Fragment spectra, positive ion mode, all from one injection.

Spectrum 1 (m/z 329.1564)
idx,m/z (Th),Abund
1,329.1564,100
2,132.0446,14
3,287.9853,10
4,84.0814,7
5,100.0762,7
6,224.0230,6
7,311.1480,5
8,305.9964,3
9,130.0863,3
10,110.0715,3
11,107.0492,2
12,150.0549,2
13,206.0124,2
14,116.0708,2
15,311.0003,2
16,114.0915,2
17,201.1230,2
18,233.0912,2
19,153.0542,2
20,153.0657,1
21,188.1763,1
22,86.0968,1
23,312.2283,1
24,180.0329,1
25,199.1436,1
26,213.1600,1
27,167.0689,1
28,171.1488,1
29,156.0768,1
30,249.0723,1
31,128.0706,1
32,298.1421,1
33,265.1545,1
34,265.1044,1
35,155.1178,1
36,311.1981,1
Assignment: By mass alone: 156.0768 C6H10N3O2+, 130.0863 C6H12NO2+, 128.0706 C6H10NO2+, 116.0708 C5H10NO2+, 114.0915 C6H12NO+, 110.0715 C5H8N3+, 107.0492 C7H7O+, 100.0762 C5H10NO+, 86.0968 C5H12N+, 84.0814 C5H10N+. It comes off at 2.2 min.

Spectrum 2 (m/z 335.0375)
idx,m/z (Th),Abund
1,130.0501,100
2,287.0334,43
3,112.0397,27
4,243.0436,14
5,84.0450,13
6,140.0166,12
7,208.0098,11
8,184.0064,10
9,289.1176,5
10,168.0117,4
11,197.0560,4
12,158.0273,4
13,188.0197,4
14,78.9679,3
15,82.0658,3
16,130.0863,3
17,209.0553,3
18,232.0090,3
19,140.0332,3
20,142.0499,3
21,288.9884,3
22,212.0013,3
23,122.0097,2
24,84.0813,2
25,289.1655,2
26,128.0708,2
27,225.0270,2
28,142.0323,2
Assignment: Ion C11H15N2O6S2+, likely [M+H]+ of C11H14N2O6S2; structure open. Estimated probability 0.75. It comes off at 2.2 min.
Fragment ions: 287.0334 = C10H11N2O6S+ | 243.0436 = C9H11N2O4S+ | 208.0098 = C6H10NO3S2+ | 184.0064 = C7H6NO3S+ | 168.0117 = C7H6NO2S+ | 140.0166 = C6H6NOS+ | 130.0501 = C5H8NO3+ | 112.0397 = C5H6NO2+ | 84.0450 = C4H6NO+

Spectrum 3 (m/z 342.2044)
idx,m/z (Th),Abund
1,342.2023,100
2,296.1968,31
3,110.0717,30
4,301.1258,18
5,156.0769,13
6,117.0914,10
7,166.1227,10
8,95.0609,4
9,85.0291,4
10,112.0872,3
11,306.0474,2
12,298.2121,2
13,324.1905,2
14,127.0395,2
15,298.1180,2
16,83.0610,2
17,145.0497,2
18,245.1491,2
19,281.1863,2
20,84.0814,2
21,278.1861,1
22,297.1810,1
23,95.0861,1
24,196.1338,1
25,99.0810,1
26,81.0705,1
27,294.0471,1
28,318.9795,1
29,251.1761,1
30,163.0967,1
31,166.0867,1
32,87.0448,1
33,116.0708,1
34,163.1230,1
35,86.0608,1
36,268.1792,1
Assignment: Ion formula probably C16H28N3O5+. Estimated probability 0.80. It comes off at 2.2 min.
Fragment ions: 342.2023 = C16H28N3O5+ precursor | 298.2121 = C15H28N3O3+ | 297.1810 = C15H25N2O4+ | 296.1968 = C15H26N3O3+ | 281.1863 = C15H25N2O3+ | 278.1861 = C15H24N3O2+ | 166.1227 = C10H16NO+ | 156.0769 = C6H10N3O2+ | 145.0497 = C6H9O4+ | 127.0395 = C6H7O3+ | 117.0914 = C6H13O2+ | 112.0872 = C5H10N3+ | 110.0717 = C5H8N3+ | 95.0861 = C7H11+ | 95.0609 = C5H7N2+ | 85.0291 = C4H5O2+ | 84.0814 = C5H10N+ | 83.0610 = C4H7N2+

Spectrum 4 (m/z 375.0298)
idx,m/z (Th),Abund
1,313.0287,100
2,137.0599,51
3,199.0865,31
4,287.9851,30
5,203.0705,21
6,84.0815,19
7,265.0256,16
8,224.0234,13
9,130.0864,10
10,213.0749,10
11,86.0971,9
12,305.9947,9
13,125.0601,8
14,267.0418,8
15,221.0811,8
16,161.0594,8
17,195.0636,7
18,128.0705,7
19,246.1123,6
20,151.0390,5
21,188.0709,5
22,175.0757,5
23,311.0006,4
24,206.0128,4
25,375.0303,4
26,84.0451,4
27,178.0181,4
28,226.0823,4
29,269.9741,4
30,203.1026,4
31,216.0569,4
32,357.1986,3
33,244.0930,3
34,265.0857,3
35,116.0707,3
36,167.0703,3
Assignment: Ion formula probably C18H13Cl2N2O3+. Estimated probability 0.59. It comes off at 2.2 min.
Fragment ions: 375.0303 = C18H13Cl2N2O3+ precursor | 287.9851 = C14H6Cl2N2O+• | 224.0234 = C11H9ClO3+• | 203.0705 = C12H11O3+ | 199.0865 = C12H11N2O+ | 188.0709 = C11H10NO2+ | 175.0757 = C11H11O2+ | 161.0594 = C10H9O2+ | 151.0390 = C8H7O3+ | 137.0599 = C8H9O2+ | 125.0601 = C7H9O2+ | 84.0451 = C4H6NO+

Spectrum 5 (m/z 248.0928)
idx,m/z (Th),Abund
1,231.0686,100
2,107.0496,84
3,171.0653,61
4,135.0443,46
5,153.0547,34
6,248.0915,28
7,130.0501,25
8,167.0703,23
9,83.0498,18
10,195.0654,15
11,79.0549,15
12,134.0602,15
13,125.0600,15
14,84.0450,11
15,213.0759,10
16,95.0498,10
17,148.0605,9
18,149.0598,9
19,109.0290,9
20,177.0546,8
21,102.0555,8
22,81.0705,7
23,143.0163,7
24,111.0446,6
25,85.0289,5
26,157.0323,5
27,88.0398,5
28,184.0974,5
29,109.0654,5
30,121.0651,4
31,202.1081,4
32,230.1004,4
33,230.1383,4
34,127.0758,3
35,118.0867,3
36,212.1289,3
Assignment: By mass alone: 153.0547 C8H9O3+, 130.0501 C5H8NO3+, 125.0600 C7H9O2+, 111.0446 C6H7O2+, 109.0290 C6H5O2+, 107.0496 C7H7O+, 102.0555 C4H8NO2+, 95.0498 C6H7O+, 84.0450 C4H6NO+, 83.0498 C5H7O+, 81.0705 C6H9+, 79.0549 C6H7+. It comes off at 2.2 min.

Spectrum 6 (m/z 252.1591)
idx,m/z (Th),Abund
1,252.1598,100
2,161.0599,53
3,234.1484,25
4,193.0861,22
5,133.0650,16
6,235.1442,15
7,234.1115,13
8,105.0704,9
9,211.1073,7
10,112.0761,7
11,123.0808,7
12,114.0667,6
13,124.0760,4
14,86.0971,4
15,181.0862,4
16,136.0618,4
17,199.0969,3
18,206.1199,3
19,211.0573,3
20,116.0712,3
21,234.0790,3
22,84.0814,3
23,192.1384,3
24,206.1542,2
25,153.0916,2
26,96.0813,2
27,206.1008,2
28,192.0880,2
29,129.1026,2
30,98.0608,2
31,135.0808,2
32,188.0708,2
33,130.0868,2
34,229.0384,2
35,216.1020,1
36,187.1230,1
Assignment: Composition C14H22NO3+; not identified further. It comes off at 2.2 min.

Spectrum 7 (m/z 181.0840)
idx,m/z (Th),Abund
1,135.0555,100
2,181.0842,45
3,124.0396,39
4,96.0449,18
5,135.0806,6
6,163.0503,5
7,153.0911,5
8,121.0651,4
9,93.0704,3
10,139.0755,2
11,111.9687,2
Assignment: By mass alone: 124.0396 C6H6NO2+. It comes off at 2.3 min.

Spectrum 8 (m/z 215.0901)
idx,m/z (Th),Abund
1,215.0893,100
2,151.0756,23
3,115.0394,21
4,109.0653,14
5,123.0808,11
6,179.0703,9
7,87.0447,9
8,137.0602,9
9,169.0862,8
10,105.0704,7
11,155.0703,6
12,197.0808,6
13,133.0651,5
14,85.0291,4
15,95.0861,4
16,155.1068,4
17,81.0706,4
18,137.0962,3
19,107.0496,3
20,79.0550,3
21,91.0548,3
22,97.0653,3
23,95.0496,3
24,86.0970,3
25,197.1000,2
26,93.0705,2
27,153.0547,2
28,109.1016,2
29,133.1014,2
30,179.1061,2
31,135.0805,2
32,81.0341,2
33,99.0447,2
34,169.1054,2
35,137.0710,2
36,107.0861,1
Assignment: Mass differences fit H2O to 197.0808, 2 H2O to 179.0703, C2H4O2 to 155.0703. By mass alone: 155.1068 C9H15O2+, 155.0703 C8H11O3+, 153.0547 C8H9O3+, 137.0962 C9H13O+, 137.0710 C7H9N2O+, 137.0602 C8H9O2+, 135.0805 C9H11O+, 123.0808 C8H11O+, 115.0394 C5H7O3+, 109.1016 C8H13+, 109.0653 C7H9O+, 107.0861 C8H11+, 107.0496 C7H7O+, 105.0704 C8H9+, 99.0447 C5H7O2+, 97.0653 C6H9O+, 95.0861 C7H11+, 95.0496 C6H7O+, 93.0705 C7H9+, 91.0548 C7H7+, 87.0447 C4H7O2+, 81.0341 C5H5O+, 79.0550 C6H7+. It comes off at 2.3 min.

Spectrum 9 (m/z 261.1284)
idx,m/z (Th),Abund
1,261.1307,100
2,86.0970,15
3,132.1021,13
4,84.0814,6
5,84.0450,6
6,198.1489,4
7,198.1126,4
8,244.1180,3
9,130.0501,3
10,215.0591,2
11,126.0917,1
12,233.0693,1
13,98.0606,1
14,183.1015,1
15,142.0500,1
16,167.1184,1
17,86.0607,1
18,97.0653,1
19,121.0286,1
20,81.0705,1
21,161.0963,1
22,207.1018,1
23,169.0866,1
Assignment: By mass alone: 132.1021 C6H14NO2+, 130.0501 C5H8NO3+, 126.0917 C7H12NO+, 98.0606 C5H8NO+, 86.0970 C5H12N+, 84.0814 C5H10N+, 84.0450 C4H6NO+. It comes off at 2.3 min.

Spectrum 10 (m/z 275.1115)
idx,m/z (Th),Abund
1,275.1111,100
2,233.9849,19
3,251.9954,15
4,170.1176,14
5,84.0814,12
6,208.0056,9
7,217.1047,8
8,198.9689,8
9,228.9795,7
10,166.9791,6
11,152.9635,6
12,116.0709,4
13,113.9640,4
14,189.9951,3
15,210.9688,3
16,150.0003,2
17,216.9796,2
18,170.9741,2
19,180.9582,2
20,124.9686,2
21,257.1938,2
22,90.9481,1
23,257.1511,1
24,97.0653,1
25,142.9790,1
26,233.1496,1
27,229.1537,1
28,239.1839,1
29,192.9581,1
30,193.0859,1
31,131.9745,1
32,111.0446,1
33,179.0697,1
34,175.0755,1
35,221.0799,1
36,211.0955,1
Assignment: By mass alone: 170.1176 C9H16NO2+, 116.0709 C5H10NO2+, 111.0446 C6H7O2+, 97.0653 C6H9O+, 84.0814 C5H10N+. It comes off at 2.3 min.

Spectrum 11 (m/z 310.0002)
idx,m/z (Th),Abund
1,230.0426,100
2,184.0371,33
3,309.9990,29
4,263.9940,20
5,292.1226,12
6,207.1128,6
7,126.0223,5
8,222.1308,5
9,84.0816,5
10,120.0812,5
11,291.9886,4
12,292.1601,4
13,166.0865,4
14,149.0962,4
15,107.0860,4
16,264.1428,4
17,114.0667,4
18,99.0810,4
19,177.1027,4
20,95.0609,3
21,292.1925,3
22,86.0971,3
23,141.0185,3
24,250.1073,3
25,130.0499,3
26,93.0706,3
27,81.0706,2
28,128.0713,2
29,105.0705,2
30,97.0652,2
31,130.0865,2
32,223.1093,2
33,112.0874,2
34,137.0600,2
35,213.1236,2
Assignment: Ion C10H9NNaO7S+, likely [M+Na]+ of C10H9NO7S; structure open. This ion alone may not settle the call. Estimated probability 0.76. It comes off at 2.4 min.
Fragment ions: 309.9990 = C10H9NNaO7S+ precursor | 291.9886 = C10H7NNaO6S+ | 263.9940 = C9H7NNaO5S+ | 230.0426 = C10H9NNaO4+ | 184.0371 = C9H7NNaO2+

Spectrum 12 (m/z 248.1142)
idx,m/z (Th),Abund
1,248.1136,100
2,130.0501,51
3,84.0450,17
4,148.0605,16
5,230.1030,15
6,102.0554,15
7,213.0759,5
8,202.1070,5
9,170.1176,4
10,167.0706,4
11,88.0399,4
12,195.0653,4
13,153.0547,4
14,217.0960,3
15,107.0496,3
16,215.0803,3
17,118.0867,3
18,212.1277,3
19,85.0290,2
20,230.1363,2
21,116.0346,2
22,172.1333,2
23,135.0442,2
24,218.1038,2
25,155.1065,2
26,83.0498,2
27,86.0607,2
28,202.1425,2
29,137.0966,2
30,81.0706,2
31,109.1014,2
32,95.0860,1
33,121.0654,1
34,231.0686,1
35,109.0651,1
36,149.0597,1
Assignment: Ion C10H18NO6+, likely [M+H]+ of C10H17NO6; structure open. Likely class: Carboxylic acids and derivatives. Estimated probability 0.90. It comes off at 2.4 min.
Fragment ions: 248.1136 = C10H18NO6+ precursor | 230.1030 = C10H16NO5+ | 213.0759 = C10H13O5+ | 202.1070 = C9H16NO4+ | 195.0653 = C10H11O4+ | 170.1176 = C9H16NO2+ | 167.0706 = C9H11O3+ | 153.0547 = C8H9O3+ | 148.0605 = C5H10NO4+ | 130.0501 = C5H8NO3+ | 118.0867 = C5H12NO2+ | 116.0346 = C4H6NO3+ | 107.0496 = C7H7O+ | 102.0554 = C4H8NO2+ | 88.0399 = C3H6NO2+ | 85.0290 = C4H5O2+ | 84.0450 = C4H6NO+

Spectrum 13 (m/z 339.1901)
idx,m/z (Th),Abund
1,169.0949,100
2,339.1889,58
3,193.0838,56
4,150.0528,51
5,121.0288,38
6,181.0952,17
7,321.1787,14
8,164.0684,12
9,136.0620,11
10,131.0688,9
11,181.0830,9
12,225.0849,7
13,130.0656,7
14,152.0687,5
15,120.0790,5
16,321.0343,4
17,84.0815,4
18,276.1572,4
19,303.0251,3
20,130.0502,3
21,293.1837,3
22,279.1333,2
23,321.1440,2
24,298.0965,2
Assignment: Ion C15H28N2NaO5+, likely [M+Na]+ of C15H28N2O5; structure open. Likely class: Carboxylic acids and derivatives. This ion alone may not settle the call. Estimated probability 0.80. It comes off at 2.4 min.
Fragment ions: 339.1889 = C15H28N2NaO5+ precursor | 321.1787 = C15H26N2NaO4+ | 225.0849 = C8H14N2NaO4+ | 193.0838 = C9H14NaO3+ | 181.0952 = C7H14N2NaO2+ | 169.0949 = C6H14N2NaO2+ | 164.0684 = C7H11NNaO2+ | 152.0687 = C6H11NNaO2+ | 150.0528 = C6H9NNaO2+ | 130.0656 = C9H8N+ | 121.0288 = C7H5O2+ | 120.0790 = C6H11NNa+

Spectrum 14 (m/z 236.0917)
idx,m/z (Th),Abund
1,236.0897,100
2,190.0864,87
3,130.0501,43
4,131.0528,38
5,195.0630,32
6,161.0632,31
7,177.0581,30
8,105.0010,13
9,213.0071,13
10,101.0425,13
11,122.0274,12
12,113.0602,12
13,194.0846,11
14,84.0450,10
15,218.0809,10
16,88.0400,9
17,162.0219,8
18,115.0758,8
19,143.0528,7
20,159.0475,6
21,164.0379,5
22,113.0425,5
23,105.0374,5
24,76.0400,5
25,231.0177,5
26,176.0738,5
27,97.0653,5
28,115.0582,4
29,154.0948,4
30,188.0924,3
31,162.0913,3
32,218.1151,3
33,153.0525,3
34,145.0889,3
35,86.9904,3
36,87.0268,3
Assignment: Mass differences fit H2O to 218.0809, CH2O2 to 190.0864. By mass alone: 130.0501 C5H8NO3+, 115.0758 C6H11O2+, 113.0602 C6H9O2+, 97.0653 C6H9O+, 88.0400 C3H6NO2+, 84.0450 C4H6NO+, 76.0400 C2H6NO2+. It comes off at 2.4 min.

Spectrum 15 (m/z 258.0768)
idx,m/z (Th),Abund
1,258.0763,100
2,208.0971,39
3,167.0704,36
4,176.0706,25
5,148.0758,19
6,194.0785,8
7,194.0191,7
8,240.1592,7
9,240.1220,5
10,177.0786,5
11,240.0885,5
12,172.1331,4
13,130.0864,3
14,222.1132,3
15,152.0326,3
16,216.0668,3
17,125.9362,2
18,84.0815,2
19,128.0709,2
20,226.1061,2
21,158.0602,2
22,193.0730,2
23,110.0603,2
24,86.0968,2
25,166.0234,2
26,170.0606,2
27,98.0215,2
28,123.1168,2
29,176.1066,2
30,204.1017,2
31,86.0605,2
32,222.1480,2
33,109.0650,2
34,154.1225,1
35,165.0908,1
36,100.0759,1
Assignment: No annotation. It comes off at 2.4 min.

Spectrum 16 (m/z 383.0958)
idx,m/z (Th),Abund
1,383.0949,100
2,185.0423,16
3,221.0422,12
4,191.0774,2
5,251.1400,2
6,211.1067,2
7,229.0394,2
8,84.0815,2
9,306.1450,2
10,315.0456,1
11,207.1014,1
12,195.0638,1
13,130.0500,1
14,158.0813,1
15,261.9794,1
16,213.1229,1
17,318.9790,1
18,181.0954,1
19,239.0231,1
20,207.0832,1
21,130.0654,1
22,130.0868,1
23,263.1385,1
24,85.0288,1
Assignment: Ion C15H20NaO10+, likely [M+Na]+ of C15H20O10; structure open. This scan alone may not settle the call. Estimated probability 0.74. It comes off at 2.4 min.
Fragment ions: 383.0949 = C15H20NaO10+ precursor | 221.0422 = C9H10NaO5+ | 207.1014 = C12H15O3+ | 195.0638 = C8H12NaO4+ | 185.0423 = C6H10NaO5+

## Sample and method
Source: Mus musculus
MS platform: Q Exactive
Preparation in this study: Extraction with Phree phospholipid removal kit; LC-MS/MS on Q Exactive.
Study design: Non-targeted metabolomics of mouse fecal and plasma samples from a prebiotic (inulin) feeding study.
Extract: Phree phospholipid removal kit
Treatment: inulin prebiotic
Title: Plasma and Fecal Samples
Repository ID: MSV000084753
